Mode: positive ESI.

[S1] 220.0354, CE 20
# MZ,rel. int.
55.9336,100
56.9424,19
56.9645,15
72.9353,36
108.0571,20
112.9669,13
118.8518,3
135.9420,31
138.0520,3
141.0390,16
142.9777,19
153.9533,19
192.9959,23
Likely inorganic or metal-containing ion. Estimated probability 0.65. RT 1460 s.

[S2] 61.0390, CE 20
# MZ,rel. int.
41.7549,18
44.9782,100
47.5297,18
Ion formula probably CH5N2O+. A better scan would help confirm this. Some main peaks are unassigned, so the spectrum may be mixed. RT 1462 s.

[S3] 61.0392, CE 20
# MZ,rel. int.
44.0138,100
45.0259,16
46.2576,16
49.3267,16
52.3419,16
Ion formula probably CH5N2O+. Estimated probability 0.80. RT 1462 s.
Candidates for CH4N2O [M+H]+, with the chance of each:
  Urea, NC(N)=O, p=0.16
  none of these, p=0.84
Fragment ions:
  44.0138 = CH2NO+

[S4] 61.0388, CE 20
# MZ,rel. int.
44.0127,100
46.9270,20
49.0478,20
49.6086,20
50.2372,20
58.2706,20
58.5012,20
Ion formula probably CH5N2O+. Some main peaks are unassigned, so the spectrum may be mixed. RT 1463 s.

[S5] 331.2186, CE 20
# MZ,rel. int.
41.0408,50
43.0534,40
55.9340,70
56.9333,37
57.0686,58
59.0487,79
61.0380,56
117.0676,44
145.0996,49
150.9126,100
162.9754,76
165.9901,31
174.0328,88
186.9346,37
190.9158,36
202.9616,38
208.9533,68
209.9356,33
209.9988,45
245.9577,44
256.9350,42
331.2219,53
Small ions: 59.0487 C3H7O+, 57.0686 C4H9+, 43.0534 C3H7+. No confident formula. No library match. RT 1463 s.

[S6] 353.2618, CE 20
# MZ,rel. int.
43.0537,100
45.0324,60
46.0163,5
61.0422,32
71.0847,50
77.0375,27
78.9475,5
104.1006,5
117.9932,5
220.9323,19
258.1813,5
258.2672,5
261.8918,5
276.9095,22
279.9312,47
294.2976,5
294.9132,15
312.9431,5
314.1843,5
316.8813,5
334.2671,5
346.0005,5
Ion formula probably C21H37O4+. Another ion of the same compound would help confirm this. Estimated probability 0.60. RT 1464 s.
Fragment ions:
  43.0537 = C3H7+
  45.0324 = C2H5O+
  71.0847 = C5H11+
  77.0375 = C6H5+

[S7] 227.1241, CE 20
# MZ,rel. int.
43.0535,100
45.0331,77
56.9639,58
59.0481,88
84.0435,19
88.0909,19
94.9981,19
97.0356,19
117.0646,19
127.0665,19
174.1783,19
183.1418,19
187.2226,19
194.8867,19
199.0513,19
Ion formula probably C12H19O4+. A better scan would help confirm this. Estimated probability 0.87. RT 1464 s.
Fragment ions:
  43.0535 = C3H7+
  45.0331 = C2H5O+
  59.0481 = C3H7O+

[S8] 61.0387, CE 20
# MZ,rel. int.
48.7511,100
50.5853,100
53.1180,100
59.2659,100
Ion formula probably CH5N2O+. A better scan would help confirm this. Some main peaks are unassigned, so the spectrum may be mixed. RT 1465 s.

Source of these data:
Organism: Homo sapiens
Acquired on: Bruker TIMS tof MS
Preparation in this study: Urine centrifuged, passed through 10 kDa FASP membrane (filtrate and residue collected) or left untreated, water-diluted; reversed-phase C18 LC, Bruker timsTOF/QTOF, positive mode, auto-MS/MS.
Extract: untreated raw urine
Material: urine
This injection: factor: Metabolite peak Area; chromatography: Reversed phase; Bruker Intensity Solo 1.8 C18-2 (2.1 × 100 mm 1.8 μm 90 Å); sample source: Urine
Title: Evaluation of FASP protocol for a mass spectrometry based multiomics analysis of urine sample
